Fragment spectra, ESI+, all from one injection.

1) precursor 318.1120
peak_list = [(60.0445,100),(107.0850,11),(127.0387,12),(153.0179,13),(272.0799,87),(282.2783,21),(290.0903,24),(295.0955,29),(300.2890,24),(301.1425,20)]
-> Small ions: 127.0387 C6H7O3+, 107.0850 C8H11+, 60.0445 C2H6NO+. Eluted at 6.4 min.

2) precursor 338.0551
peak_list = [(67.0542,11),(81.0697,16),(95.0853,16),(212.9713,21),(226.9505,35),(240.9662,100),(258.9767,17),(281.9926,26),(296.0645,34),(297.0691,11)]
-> Reads as inorganic or metal-containing ion. This scan alone may not settle the call. Eluted at 6.5 min.

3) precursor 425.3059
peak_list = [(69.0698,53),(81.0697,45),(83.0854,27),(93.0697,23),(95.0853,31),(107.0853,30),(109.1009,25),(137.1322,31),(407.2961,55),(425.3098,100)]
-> Tentative formulas, best first: C25H45O3S+, score 0.16. Precursor loses H2O to 407.2961. Small ions: 137.1322 C10H17+, 109.1009 C8H13+, 107.0853 C8H11+, 95.0853 C7H11+, 93.0697 C7H9+, 83.0854 C6H11+, 81.0697 C6H9+, 69.0698 C5H9+. Eluted at 6.4 min.

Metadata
Species: Alternaria
Acquired on: Q Exactive
Method: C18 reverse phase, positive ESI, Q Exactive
Extract: ethyl acetate
Material: fungal culture extract
Time: 3 weeks
Dataset: Chemical and Genetic Fungal Diversity
Keywords: LCMS, ALTERNARIA
Repository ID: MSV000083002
